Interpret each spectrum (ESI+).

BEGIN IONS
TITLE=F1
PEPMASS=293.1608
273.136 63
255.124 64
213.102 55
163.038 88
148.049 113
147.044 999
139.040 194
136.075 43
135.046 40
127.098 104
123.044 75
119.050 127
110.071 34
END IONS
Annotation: By mass alone: 127.098 C5H11N4+. Candidate ion formulas, none certain: C14H21N4O3+, score 0.27; C14H29O2S2+, score 0.12. Elutes at 1.6 min.

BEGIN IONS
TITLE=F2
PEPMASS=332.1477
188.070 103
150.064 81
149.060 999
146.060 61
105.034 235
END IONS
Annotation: [M+NH4]+ of C18H18O5; probably Diethylene glycol dibenzoate, O=C(OCCOCCOC(=O)c1ccccc1)c1ccccc1 or a near isomer. Likely class: Benzene and substituted derivatives. Elutes at 2.6 min.
Structure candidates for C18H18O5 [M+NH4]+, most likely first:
  0.48 Diethylene glycol dibenzoate, O=C(OCCOCCOC(=O)c1ccccc1)c1ccccc1
  0.52 none of these
Assigned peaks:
  149.060 C9H9O2+
  105.034 C7H5O+

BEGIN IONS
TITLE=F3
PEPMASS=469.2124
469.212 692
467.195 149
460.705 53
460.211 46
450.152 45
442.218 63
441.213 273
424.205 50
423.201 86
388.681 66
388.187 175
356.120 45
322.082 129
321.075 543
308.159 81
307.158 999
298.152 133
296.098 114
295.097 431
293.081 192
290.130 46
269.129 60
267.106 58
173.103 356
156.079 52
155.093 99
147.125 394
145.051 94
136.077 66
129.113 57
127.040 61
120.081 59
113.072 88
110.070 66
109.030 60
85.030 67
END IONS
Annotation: By mass alone: 147.125 C5H15N4O+, 136.077 C8H10NO+, 127.040 C6H7O3+, 120.081 C8H10N+, 113.072 C5H9N2O+. Elutes at 2.9 min.

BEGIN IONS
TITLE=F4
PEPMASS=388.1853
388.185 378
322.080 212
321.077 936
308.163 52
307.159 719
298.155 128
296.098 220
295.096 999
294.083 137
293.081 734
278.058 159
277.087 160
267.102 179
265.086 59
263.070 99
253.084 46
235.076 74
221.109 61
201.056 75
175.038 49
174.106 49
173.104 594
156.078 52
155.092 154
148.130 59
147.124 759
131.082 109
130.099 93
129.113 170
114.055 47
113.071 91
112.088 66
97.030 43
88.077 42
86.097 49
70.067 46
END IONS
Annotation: By mass alone: 147.124 C5H15N4O+, 131.082 C5H11N2O2+, 129.113 C5H13N4+, 113.071 C5H9N2O+. Elutes at 2.8 min.

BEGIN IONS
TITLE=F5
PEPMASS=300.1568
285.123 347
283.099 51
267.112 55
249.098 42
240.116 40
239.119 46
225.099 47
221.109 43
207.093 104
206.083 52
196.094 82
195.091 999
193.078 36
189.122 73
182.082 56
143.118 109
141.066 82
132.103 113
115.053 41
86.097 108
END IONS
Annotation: By mass alone: 141.066 C6H9N2O2+, 132.103 C6H14NO2+, 86.097 C5H12N+. Elutes at 2.7 min.

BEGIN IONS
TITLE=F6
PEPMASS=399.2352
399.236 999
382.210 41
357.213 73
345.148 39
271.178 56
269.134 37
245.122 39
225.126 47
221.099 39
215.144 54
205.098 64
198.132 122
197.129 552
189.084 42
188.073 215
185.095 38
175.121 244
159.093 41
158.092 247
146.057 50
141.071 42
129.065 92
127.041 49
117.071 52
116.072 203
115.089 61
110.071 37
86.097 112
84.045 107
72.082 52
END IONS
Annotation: [M+H]+ of C17H30N6O5; probably Pyroglutamylisoleucylarginine, CCC(C)C(NC(=O)C1CCC(=O)N1)C(=O)NC(CCCN=C(N)N)C(=O)O or a near isomer. Elutes at 0.8 min.
Structure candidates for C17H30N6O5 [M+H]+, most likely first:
  0.13 CC(C)CC(NC(=O)C1CCC(=O)N1)C(=O)NC(CCCN=C(N)N)C(=O)O
  0.08 Pyroglutamylisoleucylarginine, CCC(C)C(NC(=O)C1CCC(=O)N1)C(=O)NC(CCCN=C(N)N)C(=O)O
  0.79 none of these
Assigned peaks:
  399.236 C17H31N6O5+ precursor
  382.210 C17H28N5O5+ (loss of NH3)
  357.213 C16H29N4O5+ (loss of CH2N2)
  271.178 C12H23N4O3+
  205.098 C11H13N2O2+
  197.129 C10H17N2O2+
  159.093 C10H11N2+
  158.092 C6H12N3O2+
  146.057 C4H8N3O3+
  141.071 C11H9+
  116.072 C5H10NO2+
  110.071 C5H8N3+
  86.097 C5H12N+
  84.045 C4H6NO+
  72.082 C4H10N+

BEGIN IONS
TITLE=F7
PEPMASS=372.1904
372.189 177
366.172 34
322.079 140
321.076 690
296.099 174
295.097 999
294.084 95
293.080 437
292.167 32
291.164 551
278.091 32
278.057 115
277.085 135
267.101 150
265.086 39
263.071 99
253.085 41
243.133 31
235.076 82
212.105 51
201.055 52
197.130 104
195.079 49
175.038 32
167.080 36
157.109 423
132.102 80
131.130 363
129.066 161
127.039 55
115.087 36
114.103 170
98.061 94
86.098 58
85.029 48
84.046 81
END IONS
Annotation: By mass alone: 131.130 C5H15N4+, 129.066 C5H9N2O2+, 98.061 C5H8NO+. Elutes at 2.9 min.

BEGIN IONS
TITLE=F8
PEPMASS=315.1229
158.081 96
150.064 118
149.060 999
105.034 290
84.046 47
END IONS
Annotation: Likely Diethylene glycol dibenzoate, O=C(OCCOCCOC(=O)c1ccccc1)c1ccccc1 (C18H18O5, [M+H]+). This scan alone may not settle the call. Elutes at 1.2 min.
Structure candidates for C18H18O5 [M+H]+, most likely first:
  0.87 Diethylene glycol dibenzoate, O=C(OCCOCCOC(=O)c1ccccc1)c1ccccc1
  0.13 none of these
Assigned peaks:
  149.060 C9H9O2+ (*CCOC(=O)c1ccccc1)
  105.034 C7H5O+ benzoyl

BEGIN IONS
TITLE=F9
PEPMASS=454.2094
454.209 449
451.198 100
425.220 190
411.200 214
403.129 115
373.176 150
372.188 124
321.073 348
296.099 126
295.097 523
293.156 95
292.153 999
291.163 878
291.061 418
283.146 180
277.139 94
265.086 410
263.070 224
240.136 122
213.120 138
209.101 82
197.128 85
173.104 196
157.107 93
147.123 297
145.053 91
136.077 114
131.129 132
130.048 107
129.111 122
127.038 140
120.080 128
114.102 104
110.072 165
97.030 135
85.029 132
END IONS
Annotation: Tentative composition C23H28N5O5+. Elutes at 2.9 min.
Assigned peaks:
  454.209 C23H28N5O5+ precursor
  373.176 C20H25N2O5+ (loss of C3H3N3)
  295.097 C18H15O4+
  292.153 C14H20N4O3+•
  291.061 C11H9N5O5+•
  283.146 C17H19N2O2+
  265.086 C17H13O3+
  240.136 C11H18N3O3+
  213.120 C5H17N4O5+
  197.128 C10H17N2O2+
  173.104 C6H13N4O2+
  136.077 C8H10NO+
  131.129 C5H15N4+
  127.038 C4H5N3O2+•
  120.080 C8H10N+
  114.102 C5H12N3+
  110.072 C5H8N3+
  85.029 C4H5O2+

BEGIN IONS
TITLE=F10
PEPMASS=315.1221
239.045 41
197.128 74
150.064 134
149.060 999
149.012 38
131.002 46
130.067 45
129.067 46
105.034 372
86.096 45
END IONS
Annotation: Likely Diethylene glycol dibenzoate, O=C(OCCOCCOC(=O)c1ccccc1)c1ccccc1 (C18H18O5, [M+H]+). This scan alone may not settle the call. Elutes at 2.2 min.
Structure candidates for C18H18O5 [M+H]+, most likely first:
  0.77 Diethylene glycol dibenzoate, O=C(OCCOCCOC(=O)c1ccccc1)c1ccccc1
  0.23 none of these
Assigned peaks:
  149.060 C9H9O2+ (*CCOC(=O)c1ccccc1)
  105.034 C7H5O+ benzoyl

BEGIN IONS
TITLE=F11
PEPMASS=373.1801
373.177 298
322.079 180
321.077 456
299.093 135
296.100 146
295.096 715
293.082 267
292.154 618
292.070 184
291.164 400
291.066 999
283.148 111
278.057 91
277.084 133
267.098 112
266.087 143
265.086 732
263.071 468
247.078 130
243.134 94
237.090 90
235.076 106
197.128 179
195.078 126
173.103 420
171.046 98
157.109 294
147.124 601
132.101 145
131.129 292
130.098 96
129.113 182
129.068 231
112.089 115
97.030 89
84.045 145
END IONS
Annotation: By mass alone: 173.103 C6H13N4O2+, 147.124 C5H15N4O+, 131.129 C5H15N4+, 97.030 C5H5O2+, 84.045 C4H6NO+. Elutes at 2.9 min.

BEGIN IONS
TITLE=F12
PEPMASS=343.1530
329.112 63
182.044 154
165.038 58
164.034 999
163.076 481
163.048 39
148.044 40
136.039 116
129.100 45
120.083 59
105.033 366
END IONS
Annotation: Tentative composition C20H23O5+. Some main peaks are unassigned, so the spectrum may be mixed. Elutes at 2.1 min.

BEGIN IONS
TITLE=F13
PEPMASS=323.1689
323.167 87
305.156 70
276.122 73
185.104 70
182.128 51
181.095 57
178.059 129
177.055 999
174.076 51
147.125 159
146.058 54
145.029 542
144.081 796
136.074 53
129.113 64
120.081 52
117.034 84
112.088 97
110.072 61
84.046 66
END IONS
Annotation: By mass alone: 147.125 C5H15N4O+, 120.081 C8H10N+. Elutes at 1.2 min.

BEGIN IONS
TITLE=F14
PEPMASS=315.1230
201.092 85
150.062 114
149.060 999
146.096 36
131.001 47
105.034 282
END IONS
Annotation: [M+H]+ of C18H18O5; probably Diethylene glycol dibenzoate, O=C(OCCOCCOC(=O)c1ccccc1)c1ccccc1 or a near isomer. Elutes at 2.7 min.
Structure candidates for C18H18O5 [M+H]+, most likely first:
  0.41 Diethylene glycol dibenzoate, O=C(OCCOCCOC(=O)c1ccccc1)c1ccccc1
  0.59 none of these
Assigned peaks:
  201.092 C13H13O2+
  149.060 C9H9O2+
  105.034 C7H5O+

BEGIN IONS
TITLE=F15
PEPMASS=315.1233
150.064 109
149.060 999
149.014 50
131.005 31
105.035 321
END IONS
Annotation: Likely Diethylene glycol dibenzoate, O=C(OCCOCCOC(=O)c1ccccc1)c1ccccc1 (C18H18O5, [M+H]+). Elutes at 1.7 min.
Structure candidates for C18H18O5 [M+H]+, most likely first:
  0.71 Diethylene glycol dibenzoate, O=C(OCCOCCOC(=O)c1ccccc1)c1ccccc1
  0.29 none of these
Assigned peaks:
  149.060 C9H9O2+ (*CCOC(=O)c1ccccc1)
  105.035 C7H5O+ benzoyl

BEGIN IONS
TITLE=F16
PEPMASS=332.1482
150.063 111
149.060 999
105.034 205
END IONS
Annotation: [M+NH4]+ of C18H18O5; probably Diethylene glycol dibenzoate, O=C(OCCOCCOC(=O)c1ccccc1)c1ccccc1 or a near isomer. Likely class: Benzene and substituted derivatives. Elutes at 1.7 min.
Structure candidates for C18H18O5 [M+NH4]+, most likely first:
  0.49 Diethylene glycol dibenzoate, O=C(OCCOCCOC(=O)c1ccccc1)c1ccccc1
  0.51 none of these
Assigned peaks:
  149.060 C9H9O2+
  105.034 C7H5O+

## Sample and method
Source given for the study: food fermentation metagenome
Instrument: maXis
Preparation in this study: Ethanol extraction of fermented liquids; C18 reversed-phase UHPLC, Bruker maXis Impact, positive polarity LC-MS/MS.
Study design: Untargeted LC-MS/MS metabolomics of commercial and homemade fermented beverages and related liquid foods (beer, wine, kombucha, spirits, kefir and others) from the Global FoodOmics project. Samples differ by product type and there is no experimental intervention.
Extract: ethanol
Method: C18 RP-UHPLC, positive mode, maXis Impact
Project: GFOP - Food - Plate3 fermentedLQ
MassIVE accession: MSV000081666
